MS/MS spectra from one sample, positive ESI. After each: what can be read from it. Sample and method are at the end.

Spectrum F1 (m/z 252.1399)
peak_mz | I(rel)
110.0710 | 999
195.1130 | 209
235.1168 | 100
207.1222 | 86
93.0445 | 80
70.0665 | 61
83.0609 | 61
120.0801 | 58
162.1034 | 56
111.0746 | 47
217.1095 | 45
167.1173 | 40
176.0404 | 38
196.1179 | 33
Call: Unknown. Retention time: 0.5 min.

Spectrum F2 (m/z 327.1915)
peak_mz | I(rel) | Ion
229.1544 | 999 | C11H21N2O3+ (loss of C5H6O2)
136.0749 | 695 | C8H10NO+
70.0661 | 217 | C4H8N+
230.1584 | 134 | 
120.0806 | 132 | C8H10N+
183.1130 | 109 | C9H15N2O2+
116.0706 | 103 | C5H10NO2+
119.0489 | 95 | C8H7O+
86.0969 | 77 | C5H12N+
91.0536 | 70 | C7H7+
183.1482 | 68 | C10H19N2O+
72.0813 | 57 | C4H10N+
129.1035 | 47 | 
169.1321 | 38 | 
Call: Ion formula probably C16H27N2O5+. Another ion of the same compound would help confirm this. Retention time: 3.1 min.

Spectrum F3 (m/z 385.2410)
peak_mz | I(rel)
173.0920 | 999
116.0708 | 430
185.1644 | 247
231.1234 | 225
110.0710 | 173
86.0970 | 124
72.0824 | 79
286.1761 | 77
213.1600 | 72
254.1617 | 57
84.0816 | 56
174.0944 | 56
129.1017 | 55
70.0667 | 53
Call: Fragments with one fitting formula: 173.0920 C7H13N2O3+, 116.0708 C5H10NO2+, 110.0710 C5H8N3+, 86.0970 C5H12N+. Often a marker: 110.0710 (histidine immonium); isomers are possible. Retention time: 2.9 min.

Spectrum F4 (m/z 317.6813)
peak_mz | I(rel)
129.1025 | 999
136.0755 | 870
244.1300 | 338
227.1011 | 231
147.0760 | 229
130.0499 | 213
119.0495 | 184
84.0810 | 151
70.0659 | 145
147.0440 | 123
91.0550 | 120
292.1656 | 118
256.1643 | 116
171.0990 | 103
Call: Fragments with one fitting formula: 84.0810 C5H10N+. Often a marker: 84.0810 (lysine or pipecolate immonium); isomers are possible. Retention time: 1.9 min.

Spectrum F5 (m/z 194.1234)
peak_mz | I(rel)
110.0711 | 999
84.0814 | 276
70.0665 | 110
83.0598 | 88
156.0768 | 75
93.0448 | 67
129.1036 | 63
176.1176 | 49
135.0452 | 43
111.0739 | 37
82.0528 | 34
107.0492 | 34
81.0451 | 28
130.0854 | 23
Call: Unknown. Retention time: 0.2 min.

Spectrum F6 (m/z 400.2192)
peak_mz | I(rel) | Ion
183.1488 | 999 | C10H19N2O+
366.1652 | 830 | 
250.1544 | 705 | C13H20N3O2+
266.1501 | 602 | C13H20N3O3+
197.1286 | 584 | C10H17N2O2+
125.0704 | 577 | C6H9N2O+
308.1595 | 553 | C15H22N3O4+ (loss of C2H8N2O2)
195.0747 | 540 | C7H9N5O2+•
220.1454 | 441 | C14H20O2+•
286.1754 | 365 | C13H24N3O4+
184.1091 | 359 | 
278.1483 | 345 | 
296.1591 | 319 | 
324.1530 | 288 | 
Call: Ion formula probably C17H30N5O6+. The call may need more than this one scan. Retention time: 0.8 min.

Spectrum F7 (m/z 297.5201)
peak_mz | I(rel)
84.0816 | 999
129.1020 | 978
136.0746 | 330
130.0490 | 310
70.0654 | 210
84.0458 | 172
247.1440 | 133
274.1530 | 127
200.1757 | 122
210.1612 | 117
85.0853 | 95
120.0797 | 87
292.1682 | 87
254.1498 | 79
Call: Fragments with one fitting formula: 70.0654 C4H8N+. Often a marker: 70.0654 (proline immonium); isomers are possible. Retention time: 0.4 min.

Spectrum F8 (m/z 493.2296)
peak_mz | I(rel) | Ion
181.0969 | 999 | C9H13N2O2+
209.0915 | 889 | C10H13N2O3+
120.0663 | 462 | C4H10NO3+
166.0866 | 249 | C9H12NO2+
310.1391 | 222 | C14H20N3O5+
328.1496 | 191 | C14H22N3O6+
102.0552 | 138 | C4H8NO2+
217.1176 | 122 | C9H17N2O4+
210.0942 | 121 | 
182.0998 | 111 | 
70.0660 | 55 | C4H8N+
329.1539 | 40 | 
311.1432 | 36 | 
121.0686 | 31 | 
Call: Ion C23H33N4O8+, likely [M+H]+ of C23H32N4O8; structure open. Retention time: 0.5 min.

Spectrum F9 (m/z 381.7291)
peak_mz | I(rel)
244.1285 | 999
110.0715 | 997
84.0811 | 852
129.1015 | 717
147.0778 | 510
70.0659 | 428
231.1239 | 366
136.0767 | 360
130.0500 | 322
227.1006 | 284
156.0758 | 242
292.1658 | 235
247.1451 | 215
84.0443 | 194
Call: Fragments with one fitting formula: 130.0500 C5H8NO3+, 110.0715 C5H8N3+, 84.0811 C5H10N+, 84.0443 C4H6NO+. Often a marker: 110.0715 (histidine immonium), 84.0811 (lysine or pipecolate immonium), 84.0443 (glutamate or glutamine fragment); isomers are possible. Retention time: 0.8 min.

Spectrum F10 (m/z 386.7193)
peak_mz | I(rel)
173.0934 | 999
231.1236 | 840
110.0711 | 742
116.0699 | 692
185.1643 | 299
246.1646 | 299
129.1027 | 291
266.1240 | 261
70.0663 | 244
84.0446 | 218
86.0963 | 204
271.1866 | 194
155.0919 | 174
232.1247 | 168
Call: Fragments with one fitting formula: 129.1027 C6H13N2O+, 110.0711 C5H8N3+, 86.0963 C5H12N+, 84.0446 C4H6NO+. Often a marker: 110.0711 (histidine immonium), 86.0963 (leucine or isoleucine immonium), 84.0446 (glutamate or glutamine fragment); isomers are possible. Retention time: 2.8 min.

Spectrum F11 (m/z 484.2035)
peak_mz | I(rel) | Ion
227.1035 | 999 | C10H15N2O4+
253.1508 | 953 | C8H21N4O5+
241.0826 | 653 | C10H13N2O5+
116.0704 | 650 | C5H10NO2+
245.1128 | 551 | C10H17N2O5+
101.0716 | 410 | C4H9N2O+
213.0876 | 329 | C9H13N2O4+
195.0769 | 309 | C9H11N2O3+
226.1193 | 298 | C10H16N3O3+
369.1399 | 285 | C15H21N4O7+
84.0449 | 264 | C4H6NO+
258.1085 | 189 | C10H16N3O5+
228.1015 | 174 | C14H14NO2+
181.0941 | 160 | 
Call: Ion C20H30N5O9+, likely [M+H]+ of C20H29N5O9; structure open. Retention time: 0.7 min.
Candidates for C20H29N5O9 [M+H]+, with the chance of each: NC(=O)CCC(NC(=O)C(CCC(=O)O)NC(=O)C1CCC(=O)N1)C(=O)N1CCCC1C(=O)O (in silico) (0.12) | not listed (0.88)

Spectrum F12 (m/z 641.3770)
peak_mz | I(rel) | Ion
641.3773 | 999 | C32H49N8O6+ precursor
379.2455 | 981 | C18H31N6O3+
263.1389 | 423 | C14H19N2O3+
400.1982 | 359 | C20H26N5O4+
361.2338 | 264 | 
380.2512 | 260 | 
110.0715 | 254 | C5H8N3+
382.1889 | 243 | C22H26N2O4+•
221.1392 | 240 | 
279.1446 | 218 | C13H19N4O3+
351.2501 | 211 | 
251.1508 | 138 | C12H19N4O2+
235.1169 | 124 | C10H19O6+
364.1787 | 101 | C22H24N2O3+•
Call: Ion C32H49N8O6+, likely [M+H]+ of C32H48N8O6; structure open. Likely class: Polypeptides. Retention time: 2.8 min.
Candidates for C32H48N8O6 [M+H]+, with the chance of each: CCC(C)C(NC(=O)C(N)CCCCN)C(=O)NC(Cc1cnc[nH]1)C(=O)N1CCCC1C(=O)NC(Cc1ccccc1)C(=O)O (0.21) | not listed (0.79)

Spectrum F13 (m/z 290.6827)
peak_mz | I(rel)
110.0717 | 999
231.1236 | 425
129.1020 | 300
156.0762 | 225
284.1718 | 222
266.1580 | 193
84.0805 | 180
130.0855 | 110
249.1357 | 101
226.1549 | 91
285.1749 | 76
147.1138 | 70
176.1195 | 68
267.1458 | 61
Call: Fragments with one fitting formula: 84.0805 C5H10N+. Often a marker: 84.0805 (lysine or pipecolate immonium); isomers are possible. Retention time: 0.2 min.

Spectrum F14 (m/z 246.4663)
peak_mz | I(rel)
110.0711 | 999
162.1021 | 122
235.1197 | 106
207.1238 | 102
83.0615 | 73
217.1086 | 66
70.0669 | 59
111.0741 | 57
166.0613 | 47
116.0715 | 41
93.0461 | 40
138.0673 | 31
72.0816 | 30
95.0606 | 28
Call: No confident match or formula. Retention time: 0.5 min.

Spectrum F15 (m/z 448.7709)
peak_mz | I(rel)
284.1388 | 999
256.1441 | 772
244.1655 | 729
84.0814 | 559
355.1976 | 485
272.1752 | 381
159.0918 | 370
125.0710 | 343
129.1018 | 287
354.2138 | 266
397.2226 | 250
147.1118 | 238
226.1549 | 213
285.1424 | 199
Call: Fragments with one fitting formula: 159.0918 C10H11N2+, 129.1018 C6H13N2O+, 125.0710 C6H9N2O+. Often a marker: 159.0918 (tryptophan immonium); isomers are possible. Retention time: 3.0 min.

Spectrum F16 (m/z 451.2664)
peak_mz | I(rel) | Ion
451.2674 | 999 | C21H35N6O5+ precursor
338.1825 | 387 | C15H24N5O4+
275.1516 | 313 | C16H21NO3+•
434.2402 | 243 | C21H32N5O5+ (loss of NH3)
321.1556 | 205 | C15H21N4O4+
136.0758 | 197 | C8H10NO+
112.0870 | 95 | C5H10N3+
157.1080 | 87 | C6H13N4O+
233.1297 | 76 | 
295.1639 | 70 | C13H21N5O3+•
175.1183 | 64 | C6H15N4O2+
292.1736 | 62 | 
320.1748 | 60 | C20H22N3O+
70.0664 | 55 | 
Call: Tentatively Arg-Tyr-Ile, CCC(C)C(NC(=O)C(Cc1ccc(O)cc1)NC(=O)C(N)CCCN=C(N)N)C(=O)O or a related isomer (C21H34N6O5, [M+H]+). Likely class: Polypeptides. Retention time: 1.4 min.

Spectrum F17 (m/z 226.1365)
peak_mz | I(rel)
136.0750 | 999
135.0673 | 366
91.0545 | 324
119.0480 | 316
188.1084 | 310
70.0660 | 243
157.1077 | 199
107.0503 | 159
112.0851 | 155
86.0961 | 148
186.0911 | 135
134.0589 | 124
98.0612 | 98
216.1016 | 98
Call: Fragments with one fitting formula: 91.0545 C7H7+, 86.0961 C5H12N+. Often a marker: 91.0545 (benzyl or tropylium); isomers are possible. Retention time: 1.5 min.

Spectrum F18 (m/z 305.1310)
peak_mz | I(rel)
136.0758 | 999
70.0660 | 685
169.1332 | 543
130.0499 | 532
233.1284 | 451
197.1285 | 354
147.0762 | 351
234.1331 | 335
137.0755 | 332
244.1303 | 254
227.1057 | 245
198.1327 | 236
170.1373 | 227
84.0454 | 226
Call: Fragments with one fitting formula: 147.0762 C5H11N2O3+, 136.0758 C8H10NO+. Often a marker: 136.0758 (tyrosine immonium); isomers are possible. Retention time: 3.0 min.

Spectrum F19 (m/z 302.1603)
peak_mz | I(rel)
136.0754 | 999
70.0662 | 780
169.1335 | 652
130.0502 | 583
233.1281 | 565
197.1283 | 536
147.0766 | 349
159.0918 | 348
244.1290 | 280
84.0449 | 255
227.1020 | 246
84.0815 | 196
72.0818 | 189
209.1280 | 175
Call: Fragments with one fitting formula: 169.1335 C9H17N2O+, 159.0918 C10H11N2+, 136.0754 C8H10NO+, 130.0502 C5H8NO3+, 84.0449 C4H6NO+. Often a marker: 159.0918 (tryptophan immonium), 136.0754 (tyrosine immonium), 84.0449 (glutamate or glutamine fragment); isomers are possible. Retention time: 3.0 min.

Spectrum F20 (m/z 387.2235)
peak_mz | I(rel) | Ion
187.1079 | 999 | C8H15N2O3+
231.1252 | 882 | C14H17NO2+•
110.0723 | 610 | 
70.0661 | 329 | C4H8N+
173.1282 | 316 | C8H17N2O2+
183.1507 | 255 | 
129.1014 | 219 | C6H13N2O+
84.0447 | 216 | C4H6NO+
112.0860 | 211 | C5H10N3+
246.1642 | 190 | 
254.1606 | 190 | C10H24NO6+
271.1862 | 176 | 
238.1685 | 162 | 
382.2567 | 158 | 
Call: Ion C17H31N4O6+, likely [M+H]+ of C17H30N4O6; structure open. Retention time: 0.6 min.

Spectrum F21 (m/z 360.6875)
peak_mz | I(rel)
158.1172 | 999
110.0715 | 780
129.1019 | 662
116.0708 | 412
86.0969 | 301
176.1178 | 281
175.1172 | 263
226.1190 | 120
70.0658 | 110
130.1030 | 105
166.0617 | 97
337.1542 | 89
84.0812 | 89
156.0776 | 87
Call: Fragments with one fitting formula: 158.1172 C8H16NO2+, 129.1019 C6H13N2O+, 116.0708 C5H10NO2+, 110.0715 C5H8N3+, 86.0969 C5H12N+, 84.0812 C5H10N+. Often a marker: 110.0715 (histidine immonium), 86.0969 (leucine or isoleucine immonium); isomers are possible. Retention time: 1.6 min.

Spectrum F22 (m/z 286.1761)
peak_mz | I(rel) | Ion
187.1074 | 999 | C8H15N2O3+ (loss of C5H9NO)
70.0661 | 162 | 
110.0710 | 114 | C5H8N3+
188.1106 | 73 | 
129.1002 | 44 | 
231.1265 | 41 | 
154.0839 | 35 | 
176.1198 | 32 | 
169.0981 | 29 | 
156.0777 | 29 | 
71.0695 | 28 | 
169.1361 | 25 | 
166.0619 | 21 | 
162.1019 | 21 | 
Call: Ion C13H24N3O4+, likely [M+H]+ of C13H23N3O4; structure open. Retention time: 0.4 min.
Candidates for C13H23N3O4 [M+H]+, with the chance of each: Val-Pro-Ala, CC(NC(=O)C1CCCN1C(=O)C(N)C(C)C)C(=O)O (0.24) | not listed (0.76)

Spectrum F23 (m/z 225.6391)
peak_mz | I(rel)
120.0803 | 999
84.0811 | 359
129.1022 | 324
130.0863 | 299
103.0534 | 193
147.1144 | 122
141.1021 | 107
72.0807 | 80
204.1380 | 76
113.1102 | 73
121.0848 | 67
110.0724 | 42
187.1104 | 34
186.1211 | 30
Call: Unassigned. Retention time: 0.7 min.

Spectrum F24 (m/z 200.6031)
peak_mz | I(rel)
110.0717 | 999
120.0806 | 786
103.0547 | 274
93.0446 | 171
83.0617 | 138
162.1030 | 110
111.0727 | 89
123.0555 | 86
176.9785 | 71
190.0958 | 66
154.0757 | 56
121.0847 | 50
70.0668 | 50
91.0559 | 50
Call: Not annotated. Retention time: 1.1 min.

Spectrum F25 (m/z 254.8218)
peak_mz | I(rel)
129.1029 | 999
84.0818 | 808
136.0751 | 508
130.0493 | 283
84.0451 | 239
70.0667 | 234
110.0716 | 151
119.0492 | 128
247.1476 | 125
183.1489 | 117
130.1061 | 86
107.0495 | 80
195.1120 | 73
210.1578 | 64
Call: No annotation. Retention time: 0.8 min.

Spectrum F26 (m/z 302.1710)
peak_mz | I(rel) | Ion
203.1024 | 999 | C8H15N2O4+ (loss of C5H9NO)
70.0658 | 227 | C4H8N+
110.0717 | 154 | C5H8N3+
129.1015 | 77 | C6H13N2O+
204.1075 | 68 | 
169.1364 | 53 | 
72.0821 | 44 | 
84.0808 | 31 | 
185.0893 | 30 | 
166.0636 | 27 | 
203.0587 | 23 | 
116.0667 | 22 | 
Call: Tentatively Val-Pro-Ser, CC(C)C(N)C(=O)N1CCCC1C(=O)NC(CO)C(=O)O or a related isomer (C13H23N3O5, [M+H]+). Likely class: Polypeptides. Retention time: 0.4 min.
Candidates for C13H23N3O5 [M+H]+, with the chance of each: Val-Pro-Ser, CC(C)C(N)C(=O)N1CCCC1C(=O)NC(CO)C(=O)O (0.57) | not listed (0.43)

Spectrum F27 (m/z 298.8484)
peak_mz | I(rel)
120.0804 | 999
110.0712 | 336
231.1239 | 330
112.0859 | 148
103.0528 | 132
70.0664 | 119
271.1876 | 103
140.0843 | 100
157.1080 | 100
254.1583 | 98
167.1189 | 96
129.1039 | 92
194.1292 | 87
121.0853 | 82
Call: Not annotated. Retention time: 2.8 min.

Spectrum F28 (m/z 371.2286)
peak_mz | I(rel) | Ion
272.1594 | 999 | C12H22N3O4+ (loss of C5H9NO)
155.0817 | 355 | C7H11N2O2+
273.1638 | 136 | 
127.0861 | 126 | C6H11N2O+
129.1026 | 101 | C6H13N2O+
70.0666 | 91 | 
156.0850 | 65 | 
169.1348 | 64 | 
118.0858 | 55 | C5H12NO2+
98.0578 | 50 | 
110.0729 | 50 | 
Call: Tentatively CC(C)C(N)C(=O)N1CCCC1C(=O)NCC(=O)NC(C(=O)O)C(C)C or a related isomer (C17H30N4O5, [M+H]+). Likely class: Polypeptides. Retention time: 2.8 min.
Candidates for C17H30N4O5 [M+H]+, with the chance of each: CC(C)C(N)C(=O)N1CCCC1C(=O)NCC(=O)NC(C(=O)O)C(C)C (0.39) | not listed (0.61)

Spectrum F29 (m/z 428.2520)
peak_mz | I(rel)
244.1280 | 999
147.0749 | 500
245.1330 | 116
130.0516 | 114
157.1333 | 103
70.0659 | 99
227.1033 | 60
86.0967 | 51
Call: Ion C19H34N5O6+, likely [M+H]+ of C19H33N5O6; structure open. Retention time: 1.1 min.

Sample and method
Source given for the study: food metagenome
MS platform: maXis
Study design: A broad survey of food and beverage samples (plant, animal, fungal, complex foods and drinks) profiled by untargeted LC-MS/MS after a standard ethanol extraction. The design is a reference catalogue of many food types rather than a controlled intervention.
Sample: material: Cheese_cow_hard; method: C18 reverse phase UHPLC, ESI positive, Bruker maXis impact HD; setting: solid material, frozen; extract: ethanol-water (19:1)
Title: GFOP - Food - Beverage - Data set 1
Keywords: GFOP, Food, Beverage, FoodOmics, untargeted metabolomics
